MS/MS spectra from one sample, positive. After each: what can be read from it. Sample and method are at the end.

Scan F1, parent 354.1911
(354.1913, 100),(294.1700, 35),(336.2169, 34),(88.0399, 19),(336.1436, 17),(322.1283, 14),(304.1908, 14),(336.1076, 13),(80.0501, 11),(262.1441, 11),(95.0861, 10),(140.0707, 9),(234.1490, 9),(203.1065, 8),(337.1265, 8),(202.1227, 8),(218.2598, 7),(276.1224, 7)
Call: Best ion formula, uncertain: C18H28NO6+. Retention 251 s.

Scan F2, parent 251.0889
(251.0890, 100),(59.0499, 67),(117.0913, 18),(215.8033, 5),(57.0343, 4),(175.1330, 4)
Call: Best ion formula, uncertain: C11H16NaO5+. Another ion of the same compound would help confirm this. (p = 0.87). Retention 252 s.
Peak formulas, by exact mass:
  57.0343: C3H5O+
  59.0499: C3H7O+
  117.0913: C6H13O2+
  251.0890: C11H16NaO5+ (precursor)

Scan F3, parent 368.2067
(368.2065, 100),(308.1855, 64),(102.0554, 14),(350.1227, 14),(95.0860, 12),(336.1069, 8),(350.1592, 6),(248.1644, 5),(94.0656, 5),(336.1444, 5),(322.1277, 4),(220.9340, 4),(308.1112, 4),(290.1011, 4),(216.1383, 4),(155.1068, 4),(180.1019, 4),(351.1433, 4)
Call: Likely formula C19H29NO6 ([M+H]+, ion C19H30NO6+). (p = 0.87). Retention 252 s.
Peak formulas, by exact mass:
  94.0656: C6H8N+
  95.0860: C7H11+
  102.0554: C4H8NO2+
  155.1068: C9H15O2+
  180.1019: C10H14NO2+
  216.1383: C14H18NO+
  248.1644: C15H22NO2+
  308.1855: C17H26NO4+ (loss of C2H4O2)
  368.2065: C19H30NO6+ (precursor)

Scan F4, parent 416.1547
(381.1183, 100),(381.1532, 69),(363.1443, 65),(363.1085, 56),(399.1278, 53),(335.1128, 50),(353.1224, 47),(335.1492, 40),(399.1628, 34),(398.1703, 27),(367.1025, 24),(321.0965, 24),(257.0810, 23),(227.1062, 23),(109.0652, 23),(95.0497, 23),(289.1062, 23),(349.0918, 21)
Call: Likely formula C18H22O10 ([M+NH4]+, ion C18H26NO10+). Retention 254 s.

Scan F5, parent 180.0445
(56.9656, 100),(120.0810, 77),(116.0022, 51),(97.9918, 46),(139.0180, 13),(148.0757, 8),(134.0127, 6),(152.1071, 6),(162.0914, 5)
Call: Likely calcium adduct ion: CaC6H10N3O+. (p = 0.77). Retention 254 s.

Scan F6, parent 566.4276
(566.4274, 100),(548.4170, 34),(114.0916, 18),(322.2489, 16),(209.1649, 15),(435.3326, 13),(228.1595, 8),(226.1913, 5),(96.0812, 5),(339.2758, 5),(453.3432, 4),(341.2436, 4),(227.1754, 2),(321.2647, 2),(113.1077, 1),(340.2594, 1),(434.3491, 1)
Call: Tentatively O=C1CCCCCNC(=O)CCCCCNC(=O)CCCCCNC(=O)CCCCCNC(=O)CCCCCN1 (C30H55N5O5, [M+H]+). (p = 0.58). Retention 255 s.
Ranked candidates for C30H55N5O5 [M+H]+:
  O=C1CCCCCNC(=O)CCCCCNC(=O)CCCCCNC(=O)CCCCCNC(=O)CCCCCN1, p=0.58
  none of these, p=0.42
Peak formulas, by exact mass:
  96.0812: C6H10N+
  113.1077: C6H13N2+
  114.0916: C6H12NO+
  209.1649: C12H21N2O+
  226.1913: C12H24N3O+
  227.1754: C12H23N2O2+
  228.1595: C12H22NO3+
  322.2489: C18H32N3O2+
  339.2758: C18H35N4O2+
  340.2594: C18H34N3O3+
  341.2436: C18H33N2O4+
  434.3491: C24H44N5O2+
  435.3326: C24H43N4O3+
  453.3432: C24H45N4O4+
  548.4170: C30H54N5O4+ (loss of H2O)
  566.4274: C30H56N5O5+ (precursor)

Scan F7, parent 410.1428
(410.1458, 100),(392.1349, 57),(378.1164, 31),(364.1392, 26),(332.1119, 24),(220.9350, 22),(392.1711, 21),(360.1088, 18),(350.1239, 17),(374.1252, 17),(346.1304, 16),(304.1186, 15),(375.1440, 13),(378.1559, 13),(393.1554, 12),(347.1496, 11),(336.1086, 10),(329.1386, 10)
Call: Neutral losses: CH2O2 to 364.1392. Retention 255 s.

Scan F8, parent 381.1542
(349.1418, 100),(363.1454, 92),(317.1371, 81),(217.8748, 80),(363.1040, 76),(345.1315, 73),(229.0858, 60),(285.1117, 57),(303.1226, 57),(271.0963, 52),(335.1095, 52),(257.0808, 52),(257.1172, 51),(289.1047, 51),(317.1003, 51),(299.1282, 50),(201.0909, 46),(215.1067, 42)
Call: Ion formula C19H25O8+; adduct and structure open. (p = 0.91). Retention 256 s.
Peak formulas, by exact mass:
  201.0909: C13H13O2+
  215.1067: C14H15O2+
  229.0858: C14H13O3+
  257.1172: C16H17O3+
  271.0963: C16H15O4+
  299.1282: C18H19O4+ (loss of CH6O4)
  303.1226: C17H19O5+ (loss of C2H6O3)
  363.1454: C19H23O7+ (loss of H2O)

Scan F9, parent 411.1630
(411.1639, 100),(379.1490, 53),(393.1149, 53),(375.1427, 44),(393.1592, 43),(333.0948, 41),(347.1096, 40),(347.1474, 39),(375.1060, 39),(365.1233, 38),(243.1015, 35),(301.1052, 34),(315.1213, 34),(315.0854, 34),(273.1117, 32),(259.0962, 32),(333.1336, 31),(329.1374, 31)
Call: Best ion formula, uncertain: C20H27O9+. This scan alone may not settle the call. Retention 261 s.

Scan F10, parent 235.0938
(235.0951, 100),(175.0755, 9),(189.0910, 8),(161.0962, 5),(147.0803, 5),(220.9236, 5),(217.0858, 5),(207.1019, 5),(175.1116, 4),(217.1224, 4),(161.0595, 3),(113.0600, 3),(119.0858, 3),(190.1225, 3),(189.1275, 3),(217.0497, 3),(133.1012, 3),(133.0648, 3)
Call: Ion formula C11H16NaO4+; adduct and structure open. Another ion of the same compound would help confirm this. Retention 262 s.

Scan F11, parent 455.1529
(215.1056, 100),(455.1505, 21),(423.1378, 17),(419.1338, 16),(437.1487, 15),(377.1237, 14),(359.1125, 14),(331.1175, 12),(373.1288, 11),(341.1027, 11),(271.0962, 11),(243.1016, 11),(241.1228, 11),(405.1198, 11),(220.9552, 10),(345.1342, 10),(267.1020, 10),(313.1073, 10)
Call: Neutral losses: 2 H2O to 419.1338. Retention 263 s.

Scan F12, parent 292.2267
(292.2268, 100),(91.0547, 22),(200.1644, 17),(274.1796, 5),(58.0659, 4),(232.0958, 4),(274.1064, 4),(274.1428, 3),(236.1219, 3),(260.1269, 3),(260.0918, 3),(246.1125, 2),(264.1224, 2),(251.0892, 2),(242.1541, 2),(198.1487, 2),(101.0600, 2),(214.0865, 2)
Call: Likely formula C18H30NO2 ([M]+, ion C18H30NO2+). (p = 0.85). Retention 265 s.
Ranked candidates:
  C[N+](C)(CCCCCCCCC(=O)O)Cc1ccccc1 as [M]+ (in silico), p=0.16
  11-(benzylamino)undecanoic acid, O=C(O)CCCCCCCCCCNCc1ccccc1 as [M+H]+, p=0.05
  none of these, p=0.79
Peak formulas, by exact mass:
  58.0659: C3H8N+
  91.0547: C7H7+
  101.0600: C5H9O2+
  198.1487: C11H20NO2+ (loss of C7H10)
  200.1644: C11H22NO2+ (loss of C7H8)
  292.2268: C18H30NO2+ (precursor)

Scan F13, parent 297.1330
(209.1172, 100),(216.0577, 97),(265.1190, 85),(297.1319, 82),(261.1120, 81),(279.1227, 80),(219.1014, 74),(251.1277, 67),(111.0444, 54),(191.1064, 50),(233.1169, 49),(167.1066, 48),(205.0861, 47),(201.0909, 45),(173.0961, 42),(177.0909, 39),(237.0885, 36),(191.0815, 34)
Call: Neutral losses: H2O to 279.1227, 2 H2O to 261.1120, CH2O2 to 251.1277, CH2O2 + H2O to 233.1169. Fragments with one fitting formula: 173.0961 C12H13O+, 111.0444 C6H7O2+. Retention 266 s.

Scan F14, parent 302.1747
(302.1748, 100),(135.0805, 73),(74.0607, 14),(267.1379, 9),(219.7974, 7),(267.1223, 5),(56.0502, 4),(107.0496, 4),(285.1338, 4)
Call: [M+H]+ of C18H23NO3; a weak lead is 4-[2-[4-(3-amino-2-hydroxypropoxy)phenyl]propan-2-yl]phenol, CC(C)(c1ccc(O)cc1)c1ccc(OCC(O)CN)cc1 or something close to it. Likely class: Benzene and substituted derivatives. (p = 0.52). Retention 266 s.
Ranked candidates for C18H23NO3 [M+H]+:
  4-[2-[4-(3-amino-2-hydroxypropoxy)phenyl]propan-2-yl]phenol, CC(C)(c1ccc(O)cc1)c1ccc(OCC(O)CN)cc1, p=0.42
  none of these, p=0.58
Peak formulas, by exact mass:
  56.0502: C3H6N+
  74.0607: C3H8NO+
  107.0496: C7H7O+
  135.0805: C9H11O+
  267.1379: C18H19O2+ (loss of H2O + NH3)
  302.1748: C18H24NO3+ (precursor)

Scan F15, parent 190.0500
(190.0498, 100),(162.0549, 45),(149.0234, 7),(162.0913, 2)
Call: Tentatively Kynurenic acid, O=C(O)c1cc(=O)c2ccccc2[nH]1 (C10H7NO3, [M+H]+). (p = 0.50). Retention 267 s.
Ranked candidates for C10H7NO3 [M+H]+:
  Kynurenic acid, O=C(O)c1cc(=O)c2ccccc2[nH]1, p=0.50
  8-hydroxy-2-quinolinecarboxylic acid, O=C(O)c1ccc2cccc(O)c2n1, p=0.06
  none of these, p=0.44
Peak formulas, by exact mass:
  149.0234: C8H5O3+ (loss of C2H3N)
  162.0549: C9H8NO2+ (loss of CO)
  190.0498: C10H8NO3+ (precursor)

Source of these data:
Source given for the study: environmental samples
Method: laboratory 8
Material: algae extract 15% in marine DOM
Extract: PPL solid-phase extraction
Project: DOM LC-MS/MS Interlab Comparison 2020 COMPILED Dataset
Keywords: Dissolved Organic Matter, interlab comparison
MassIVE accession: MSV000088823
